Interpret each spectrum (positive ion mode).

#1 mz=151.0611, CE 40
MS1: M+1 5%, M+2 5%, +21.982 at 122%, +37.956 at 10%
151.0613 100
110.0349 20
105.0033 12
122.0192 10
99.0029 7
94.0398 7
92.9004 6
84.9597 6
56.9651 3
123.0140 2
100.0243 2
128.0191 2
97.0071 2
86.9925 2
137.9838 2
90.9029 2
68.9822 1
The ion is C6H7N4O+. RT 282 s.

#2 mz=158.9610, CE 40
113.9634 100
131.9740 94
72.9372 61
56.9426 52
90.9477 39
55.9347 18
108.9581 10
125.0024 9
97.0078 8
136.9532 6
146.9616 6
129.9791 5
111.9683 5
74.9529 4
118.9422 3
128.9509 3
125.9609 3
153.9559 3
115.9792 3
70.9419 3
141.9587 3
Reads as inorganic or metal-containing ion. RT 282 s.

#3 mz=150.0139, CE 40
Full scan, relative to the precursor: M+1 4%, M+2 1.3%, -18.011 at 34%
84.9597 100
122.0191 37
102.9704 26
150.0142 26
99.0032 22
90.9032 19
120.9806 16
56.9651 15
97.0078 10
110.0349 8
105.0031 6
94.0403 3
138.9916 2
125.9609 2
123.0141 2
Reads as inorganic or metal-containing ion. RT 284 s.

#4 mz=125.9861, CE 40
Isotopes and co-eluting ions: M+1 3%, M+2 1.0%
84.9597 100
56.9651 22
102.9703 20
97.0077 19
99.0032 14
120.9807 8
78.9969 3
Reads as inorganic or metal-containing ion. RT 285 s.

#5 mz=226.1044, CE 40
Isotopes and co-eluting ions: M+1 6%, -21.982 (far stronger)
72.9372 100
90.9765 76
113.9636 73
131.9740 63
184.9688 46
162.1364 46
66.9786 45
Tentative composition C9H17NNaO4+. This scan alone may not settle the call. Much of the strong signal is not assigned to this ion. RT 285 s.

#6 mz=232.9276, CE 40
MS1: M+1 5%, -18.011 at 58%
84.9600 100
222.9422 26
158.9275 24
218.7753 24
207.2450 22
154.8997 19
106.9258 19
Reads as inorganic or metal-containing ion. RT 285 s.

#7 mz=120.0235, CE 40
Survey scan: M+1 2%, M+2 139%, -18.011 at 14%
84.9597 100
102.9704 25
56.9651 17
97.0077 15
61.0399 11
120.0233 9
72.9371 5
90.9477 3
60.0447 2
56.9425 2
Reads as inorganic or metal-containing ion. RT 285 s.

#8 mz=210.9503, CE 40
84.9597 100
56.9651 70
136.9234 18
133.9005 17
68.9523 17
Reads as inorganic or metal-containing ion. The spectrum may be mixed. RT 286 s.

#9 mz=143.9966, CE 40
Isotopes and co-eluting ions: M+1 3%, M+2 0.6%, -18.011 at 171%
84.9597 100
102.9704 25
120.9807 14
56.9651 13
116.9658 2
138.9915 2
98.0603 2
Likely calcium adduct ion: CaC4H5N2Na+. RT 287 s.

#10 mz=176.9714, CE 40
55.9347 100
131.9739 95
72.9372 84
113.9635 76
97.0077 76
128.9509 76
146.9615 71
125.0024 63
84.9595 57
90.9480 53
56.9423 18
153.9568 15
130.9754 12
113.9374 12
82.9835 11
Reads as inorganic or metal-containing ion. The spectrum may be mixed. RT 287 s.

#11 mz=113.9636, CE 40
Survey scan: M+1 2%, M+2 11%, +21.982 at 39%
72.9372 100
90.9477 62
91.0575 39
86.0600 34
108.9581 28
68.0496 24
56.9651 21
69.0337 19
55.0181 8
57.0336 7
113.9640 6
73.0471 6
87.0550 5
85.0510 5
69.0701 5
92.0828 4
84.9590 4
Unassigned. RT 287 s.

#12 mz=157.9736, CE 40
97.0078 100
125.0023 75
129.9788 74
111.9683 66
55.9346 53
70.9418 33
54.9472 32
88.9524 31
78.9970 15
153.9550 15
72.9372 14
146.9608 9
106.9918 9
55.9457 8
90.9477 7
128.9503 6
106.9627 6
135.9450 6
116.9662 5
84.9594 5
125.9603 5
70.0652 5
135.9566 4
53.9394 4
Reads as inorganic or metal-containing ion. This scan alone may not settle the call. The spectrum may be mixed. RT 289 s.

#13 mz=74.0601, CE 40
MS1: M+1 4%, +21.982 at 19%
74.0599 100 C3H8NO+ precursor
56.9650 29
57.0338 28 C3H5O+ (NH3 lost)
56.0497 18 C3H6N+ (H2O lost)
55.0544 5
58.0290 4 C2H4NO+ (CH4 lost)
63.3042 3
63.9934 3
51.7036 3
56.0961 2
Ion C3H8NO+, likely [M+H]+ of C3H7NO; structure open. RT 289 s.
Chance of each structure for C3H7NO [M+H]+: 0.35 Propanamide, CCC(N)=O; 0.18 Aminoacetone, CC(=O)CN; 0.03 3-Aminopropanal, NCCC=O; 0.44 none of these

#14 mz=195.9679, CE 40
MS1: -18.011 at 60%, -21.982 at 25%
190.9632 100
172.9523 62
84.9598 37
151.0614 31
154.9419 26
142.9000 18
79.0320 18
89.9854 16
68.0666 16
Reads as inorganic or metal-containing ion. RT 289 s.

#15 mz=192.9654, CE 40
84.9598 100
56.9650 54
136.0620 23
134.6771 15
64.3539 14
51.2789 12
Likely calcium adduct ion: CaC3H5O7+. This scan alone may not settle the call. The spectrum may be mixed. RT 290 s.

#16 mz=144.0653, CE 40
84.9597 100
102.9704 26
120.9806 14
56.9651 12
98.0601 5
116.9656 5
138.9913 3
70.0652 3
Tentative composition C6H10NO3+. This ion alone may not settle the call. Much of the strong signal is not assigned to this ion. The spectrum may be mixed. RT 291 s.

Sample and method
Organism: Canis lupus familiaris
Acquired on: Thermo Q Exactive Orbitrap
Sample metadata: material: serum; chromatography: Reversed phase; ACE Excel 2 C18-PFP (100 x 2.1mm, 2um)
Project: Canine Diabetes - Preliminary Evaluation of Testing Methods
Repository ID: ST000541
